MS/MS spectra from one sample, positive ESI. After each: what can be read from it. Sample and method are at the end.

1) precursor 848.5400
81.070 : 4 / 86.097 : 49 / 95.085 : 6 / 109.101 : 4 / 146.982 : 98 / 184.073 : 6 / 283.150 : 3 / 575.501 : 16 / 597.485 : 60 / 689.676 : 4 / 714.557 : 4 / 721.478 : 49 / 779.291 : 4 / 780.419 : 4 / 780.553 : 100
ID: By mass alone: 95.085 C7H11+, 86.097 C5H12N+. Retention 329 s.

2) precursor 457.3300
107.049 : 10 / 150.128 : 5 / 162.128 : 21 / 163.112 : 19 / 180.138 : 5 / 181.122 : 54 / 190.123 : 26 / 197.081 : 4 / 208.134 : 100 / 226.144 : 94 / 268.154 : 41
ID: Best ion formula, uncertain: C24H45N2O6+. Retention 329 s.
Annotated peaks: 107.049 C7H7O+; 150.128 C10H16N+; 162.128 C11H16N+; 163.112 C11H15O+; 180.138 C11H18NO+; 181.122 C11H17O2+; 190.123 C12H16NO+; 197.081 C10H13O4+; 208.134 C12H18NO2+; 226.144 C12H20NO3+; 268.154 C14H22NO4+

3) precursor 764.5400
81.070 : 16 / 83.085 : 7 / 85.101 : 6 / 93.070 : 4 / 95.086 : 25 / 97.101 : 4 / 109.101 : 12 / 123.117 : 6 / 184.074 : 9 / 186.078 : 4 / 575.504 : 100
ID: Likely formula C40H75O10P ([M+NH4]+, ion C40H79NO10P+). Likely class: Glycerophospholipids. Retention 329 s.
Annotated peaks: 81.070 C6H9+; 83.085 C6H11+; 85.101 C6H13+; 93.070 C7H9+; 95.086 C7H11+; 109.101 C8H13+; 123.117 C9H15+; 184.074 C5H15NO4P+; 575.504 C37H67O4+

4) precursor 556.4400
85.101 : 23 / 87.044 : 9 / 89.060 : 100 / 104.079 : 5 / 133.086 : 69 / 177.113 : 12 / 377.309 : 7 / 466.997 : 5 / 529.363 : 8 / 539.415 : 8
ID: [M+NH4]+ of C28H58O9; a weak lead is Octaethylene glycol monododecyl ether, CCCCCCCCCCCCOCCOCCOCCOCCOCCOCCOCCOCCO or something close to it. Likely class: Organooxygen compounds. Retention 329 s.
Possible structures for C28H58O9 [M+NH4]+ (probability): Octaethylene glycol monododecyl ether, CCCCCCCCCCCCOCCOCCOCCOCCOCCOCCOCCOCCO (0.56); something else (0.44)
Annotated peaks: 85.101 C6H13+; 87.044 C4H7O2+; 89.060 C4H9O2+; 133.086 C6H13O3+; 177.113 C8H17O4+; 539.415 C28H59O9+ (loss of NH3)

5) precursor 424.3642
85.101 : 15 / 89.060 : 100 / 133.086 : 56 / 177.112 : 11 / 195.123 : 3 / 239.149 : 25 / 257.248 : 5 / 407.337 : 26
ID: [M+NH4]+ of C22H46O6; probably Laureth-5, CCCCCCCCCCCCOCCOCCOCCOCCOCCO or a near isomer. Likely class: Organooxygen compounds. Retention 330 s.
Possible structures for C22H46O6 [M+NH4]+ (probability): Laureth-5, CCCCCCCCCCCCOCCOCCOCCOCCOCCO (0.82); something else (0.18)
Annotated peaks: 85.101 C6H13+; 239.149 C10H23O6+; 407.337 C22H47O6+ (loss of NH3)

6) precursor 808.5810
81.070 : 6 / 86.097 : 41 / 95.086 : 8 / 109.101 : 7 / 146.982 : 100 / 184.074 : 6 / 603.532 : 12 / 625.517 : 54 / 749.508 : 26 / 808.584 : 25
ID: Likely formula C44H84NO8P ([M+Na]+, ion C44H84NNaO8P+). Likely class: Glycerophospholipids. Retention 331 s.
Annotated peaks: 81.070 C6H9+; 86.097 C5H12N+; 95.086 C7H11+; 109.101 C8H13+; 146.982 C2H5NaO4P+; 603.532 C37H72NaO4+; 749.508 C41H75NaO8P+ (loss of C3H9N); 808.584 C44H84NNaO8P+ precursor

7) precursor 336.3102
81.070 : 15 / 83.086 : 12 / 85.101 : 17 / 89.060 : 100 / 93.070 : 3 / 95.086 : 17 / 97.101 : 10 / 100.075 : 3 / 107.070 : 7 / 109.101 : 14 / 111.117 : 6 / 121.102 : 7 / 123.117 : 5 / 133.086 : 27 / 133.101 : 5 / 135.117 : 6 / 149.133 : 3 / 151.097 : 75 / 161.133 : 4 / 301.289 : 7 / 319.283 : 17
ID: [M+NH4]+ of C18H38O4; a weak lead is Triethylene Glycol Monododecyl Ether, CCCCCCCCCCCCOCCOCCOCCO or something close to it. Likely class: Organooxygen compounds. Retention 331 s.
Possible structures for C18H38O4 [M+NH4]+ (probability): Triethylene Glycol Monododecyl Ether, CCCCCCCCCCCCOCCOCCOCCO (0.69); 2-[2-[2-(10-methylundecoxy)ethoxy]ethoxy]ethanol, CC(C)CCCCCCCCCOCCOCCOCCO (0.06); 2-[2-[2-(3-methylundecoxy)ethoxy]ethoxy]ethanol, CCCCCCCCC(C)CCOCCOCCOCCO (0.05); 2-[2-[2-(9-methylundecoxy)ethoxy]ethoxy]ethanol, CCC(C)CCCCCCCCOCCOCCOCCO (0.04); 2-[2-[2-(5-methylundecoxy)ethoxy]ethoxy]ethanol, CCCCCCC(C)CCCCOCCOCCOCCO (0.03); something else (0.13)
Annotated peaks: 81.070 C6H9+; 83.086 C6H11+; 85.101 C6H13+; 95.086 C7H11+; 97.101 C7H13+; 107.070 C4H11O3+; 109.101 C8H13+; 111.117 C8H15+; 121.102 C9H13+; 123.117 C9H15+; 133.101 C10H13+; 135.117 C10H15+; 151.097 C6H15O4+; 161.133 C12H17+

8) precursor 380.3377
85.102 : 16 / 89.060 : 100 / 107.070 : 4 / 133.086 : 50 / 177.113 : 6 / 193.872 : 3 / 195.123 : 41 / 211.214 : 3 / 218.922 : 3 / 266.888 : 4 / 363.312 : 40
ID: [M+NH4]+ of C20H42O5; probably 3,6,9,12-Tetraoxatetracosan-1-ol, CCCCCCCCCCCCOCCOCCOCCOCCO or a near isomer. Likely class: Organooxygen compounds. Retention 332 s.
Possible structures for C20H42O5 [M+NH4]+ (probability): 3,6,9,12-Tetraoxatetracosan-1-ol, CCCCCCCCCCCCOCCOCCOCCOCCO (0.82); 2-[2-[2-[2-(3-methylundecoxy)ethoxy]ethoxy]ethoxy]ethanol, CCCCCCCCC(C)CCOCCOCCOCCOCCO (0.06); something else (0.12)
Annotated peaks: 85.102 C6H13+; 107.070 C4H11O3+; 195.123 C8H19O5+; 363.312 C20H43O5+ (loss of NH3)

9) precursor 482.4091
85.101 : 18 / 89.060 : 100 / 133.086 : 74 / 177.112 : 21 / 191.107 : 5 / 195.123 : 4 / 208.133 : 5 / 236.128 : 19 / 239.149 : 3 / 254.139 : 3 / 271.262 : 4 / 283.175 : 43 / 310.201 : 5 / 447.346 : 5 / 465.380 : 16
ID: By mass alone: 133.086 C6H13O3+, 89.060 C4H9O2+, 85.101 C6H13+. Commonly read as 133.086 (polyethylene glycol unit), 89.060 (polyethylene glycol unit), though other structures fit. Retention 332 s.

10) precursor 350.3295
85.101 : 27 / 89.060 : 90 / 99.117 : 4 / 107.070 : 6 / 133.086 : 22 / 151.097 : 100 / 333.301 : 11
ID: By mass alone: 133.086 C6H13O3+, 107.070 C4H11O3+, 89.060 C4H9O2+, 85.101 C6H13+. Commonly read as 133.086 (polyethylene glycol unit), 89.060 (polyethylene glycol unit), though other structures fit. Retention 333 s.

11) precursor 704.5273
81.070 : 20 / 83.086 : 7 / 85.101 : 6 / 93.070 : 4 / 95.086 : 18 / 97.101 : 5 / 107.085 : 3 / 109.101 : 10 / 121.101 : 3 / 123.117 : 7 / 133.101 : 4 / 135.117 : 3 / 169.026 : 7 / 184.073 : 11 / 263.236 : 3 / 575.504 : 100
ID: By mass alone: 123.117 C9H15+, 109.101 C8H13+, 97.101 C7H13+, 95.086 C7H11+, 85.101 C6H13+, 83.086 C6H11+, 81.070 C6H9+. Ranked ion formulas (unconfirmed): C45H70NO5+ (92% of fragment height). Retention 333 s.

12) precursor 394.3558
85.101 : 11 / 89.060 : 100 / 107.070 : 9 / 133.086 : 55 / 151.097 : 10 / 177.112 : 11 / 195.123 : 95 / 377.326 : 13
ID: By mass alone: 151.097 C6H15O4+, 133.086 C6H13O3+, 107.070 C4H11O3+, 89.060 C4H9O2+, 85.101 C6H13+. Commonly read as 133.086 (polyethylene glycol unit), 89.060 (polyethylene glycol unit), though other structures fit. Retention 334 s.

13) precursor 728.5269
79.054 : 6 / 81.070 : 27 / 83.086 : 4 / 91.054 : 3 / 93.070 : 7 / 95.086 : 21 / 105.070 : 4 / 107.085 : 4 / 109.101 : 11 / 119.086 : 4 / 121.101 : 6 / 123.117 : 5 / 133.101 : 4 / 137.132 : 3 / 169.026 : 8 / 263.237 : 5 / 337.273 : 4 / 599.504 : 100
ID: [M+NH4]+ of C40H71O8P; probably CCCCCC=CCC=CCCCCCCCC(=O)OCC(COP(=O)(O)OC)OC(=O)CCCCCCCC=CCC=CCCCCC or a near isomer. Likely class: Glycerophospholipids. Retention 335 s.
Possible structures for C40H71O8P [M+NH4]+ (probability): CCCCCC=CCC=CCCCCCCCC(=O)OCC(COP(=O)(O)OC)OC(=O)CCCCCCCC=CCC=CCCCCC (0.74); CCC=CCC=CCC=CCCCCCCCCCC(=O)OC(COC(=O)CCCCCCCC=CCCCCCC)COP(=O)(O)OC (0.03); something else (0.23)
Annotated peaks: 79.054 C6H7+; 81.070 C6H9+; 93.070 C7H9+; 95.086 C7H11+; 107.085 C8H11+; 109.101 C8H13+; 121.101 C9H13+; 123.117 C9H15+; 169.026 C4H10O5P+; 263.237 C18H31O+; 337.273 C21H37O3+; 599.504 C39H67O4+

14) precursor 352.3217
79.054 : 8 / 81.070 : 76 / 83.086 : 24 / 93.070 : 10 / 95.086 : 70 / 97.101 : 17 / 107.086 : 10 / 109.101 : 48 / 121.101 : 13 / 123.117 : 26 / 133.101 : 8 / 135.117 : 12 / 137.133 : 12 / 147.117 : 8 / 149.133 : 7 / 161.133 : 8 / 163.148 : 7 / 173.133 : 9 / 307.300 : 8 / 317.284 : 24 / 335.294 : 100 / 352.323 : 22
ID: Tentatively the lipid FA 22:3 (C22H38O2, [M+NH4]+). Retention 336 s.
Annotated peaks: 79.054 C6H7+; 81.070 C6H9+; 83.086 C6H11+; 93.070 C7H9+; 95.086 C7H11+; 97.101 C7H13+; 107.086 C8H11+; 109.101 C8H13+; 121.101 C9H13+; 123.117 C9H15+; 133.101 C10H13+; 135.117 C10H15+; 137.133 C10H17+; 147.117 C11H15+; 149.133 C11H17+; 161.133 C12H17+; 163.148 C12H19+; 173.133 C13H17+; 307.300 C21H39O+ (loss of CH3NO); 317.284 C22H37O+ (loss of H2O + NH3); 335.294 C22H39O2+ (loss of NH3); 352.323 C22H42NO2+ precursor

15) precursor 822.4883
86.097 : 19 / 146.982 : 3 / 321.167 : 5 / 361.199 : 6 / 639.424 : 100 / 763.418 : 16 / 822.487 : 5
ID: Tentatively the lipid PC 34:5;O3 (C42H74NO11P, [M+Na]+). Retention 339 s.
Annotated peaks: 86.097 C5H12N+; 321.167 C16H26NaO5+; 763.418 C39H65NaO11P+ (loss of C3H9N); 822.487 C42H74NNaO11P+ precursor

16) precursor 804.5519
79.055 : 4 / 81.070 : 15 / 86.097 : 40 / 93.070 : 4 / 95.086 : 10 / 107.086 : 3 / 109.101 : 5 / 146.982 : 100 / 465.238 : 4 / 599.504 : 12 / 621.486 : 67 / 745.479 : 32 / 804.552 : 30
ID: Tentatively the lipid PC 36:4 (C44H80NO8P, [M+Na]+). Retention 340 s.
Annotated peaks: 81.070 C6H9+; 86.097 C5H12N+; 93.070 C7H9+; 95.086 C7H11+; 109.101 C8H13+; 146.982 C2H5NaO4P+; 599.504 C39H67O4+; 745.479 C41H71NaO8P+ (loss of C3H9N); 804.552 C44H80NNaO8P+ precursor

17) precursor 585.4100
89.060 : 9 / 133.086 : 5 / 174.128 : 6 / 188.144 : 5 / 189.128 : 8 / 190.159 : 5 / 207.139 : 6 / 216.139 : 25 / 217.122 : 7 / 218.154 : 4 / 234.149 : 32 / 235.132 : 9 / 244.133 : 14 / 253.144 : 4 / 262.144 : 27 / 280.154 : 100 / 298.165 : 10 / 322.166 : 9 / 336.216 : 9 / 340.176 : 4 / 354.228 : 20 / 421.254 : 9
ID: By mass alone: 174.128 C12H16N+, 133.086 C6H13O3+, 89.060 C4H9O2+. Ranked ion formulas (unconfirmed): C31H57N2O8+ (96% of fragment height). Retention 340 s.

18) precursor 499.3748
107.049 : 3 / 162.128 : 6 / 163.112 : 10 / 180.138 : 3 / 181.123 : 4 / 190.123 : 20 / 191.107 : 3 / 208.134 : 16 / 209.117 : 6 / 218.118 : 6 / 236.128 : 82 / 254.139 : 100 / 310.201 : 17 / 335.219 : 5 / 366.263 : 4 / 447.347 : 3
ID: Best ion formula, uncertain: C27H51N2O6+. Retention 341 s.
Annotated peaks: 162.128 C11H16N+; 163.112 C11H15O+; 181.123 C11H17O2+; 190.123 C12H16NO+; 208.134 C12H18NO2+; 209.117 C12H17O3+; 218.118 C13H16NO2+; 236.128 C13H18NO3+; 254.139 C13H20NO4+; 310.201 C17H28NO4+; 335.219 C15H31N2O6+; 366.263 C21H36NO4+

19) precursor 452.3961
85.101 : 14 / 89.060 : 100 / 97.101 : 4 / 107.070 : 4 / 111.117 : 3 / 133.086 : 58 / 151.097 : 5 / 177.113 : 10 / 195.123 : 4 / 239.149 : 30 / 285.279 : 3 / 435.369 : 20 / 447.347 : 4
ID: [M+NH4]+ of C24H50O6; probably CCCCCCCCCCCCCCOCCOCCOCCOCCOCCO or a near isomer. Likely class: Organooxygen compounds. Retention 343 s.
Possible structures for C24H50O6 [M+NH4]+ (probability): CCCCCCCCCCCCCCOCCOCCOCCOCCOCCO (0.73); something else (0.27)
Annotated peaks: 85.101 C6H13+; 151.097 C6H15O4+; 195.123 C8H19O5+; 239.149 C10H23O6+; 435.369 C24H51O6+ (loss of NH3)

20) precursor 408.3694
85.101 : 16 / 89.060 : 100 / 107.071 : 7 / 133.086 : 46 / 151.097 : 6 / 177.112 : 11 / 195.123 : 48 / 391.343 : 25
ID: [M+NH4]+ of C22H46O5; a weak lead is 2-[2-[2-(2-tetradecoxyethoxy)ethoxy]ethoxy]ethanol, CCCCCCCCCCCCCCOCCOCCOCCOCCO or something close to it. Likely class: Organooxygen compounds. Retention 343 s.
Possible structures for C22H46O5 [M+NH4]+ (probability): 2-[2-[2-(2-tetradecoxyethoxy)ethoxy]ethoxy]ethanol, CCCCCCCCCCCCCCOCCOCCOCCOCCO (0.69); something else (0.31)
Annotated peaks: 85.101 C6H13+; 107.071 C4H11O3+; 151.097 C6H15O4+; 195.123 C8H19O5+; 391.343 C22H47O5+ (loss of NH3)

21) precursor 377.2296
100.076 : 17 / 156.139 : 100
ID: Best ion formula, uncertain: C20H34NaO5+. Another ion of the same compound would help confirm this. Some main peaks are unassigned, so the spectrum may be mixed. Retention 343 s.

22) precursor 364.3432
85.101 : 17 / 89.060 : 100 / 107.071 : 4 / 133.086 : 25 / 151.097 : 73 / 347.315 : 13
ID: [M+NH4]+ of C20H42O4; a weak lead is 2-[2-(2-tetradecoxyethoxy)ethoxy]ethanol, CCCCCCCCCCCCCCOCCOCCOCCO or something close to it. Likely class: Organooxygen compounds. Retention 345 s.
Possible structures for C20H42O4 [M+NH4]+ (probability): 2-[2-(2-tetradecoxyethoxy)ethoxy]ethanol, CCCCCCCCCCCCCCOCCOCCOCCO (0.61); something else (0.39)
Annotated peaks: 85.101 C6H13+; 151.097 C6H15O4+; 347.315 C20H43O4+ (loss of NH3)

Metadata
Species: Zea mays, Bacillus subtilis
Instrument: Q-Exactive
Preparation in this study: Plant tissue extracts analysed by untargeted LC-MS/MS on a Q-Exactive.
Material: sprout
Time: time point T3
Title: Corn Time Laps II
Accession: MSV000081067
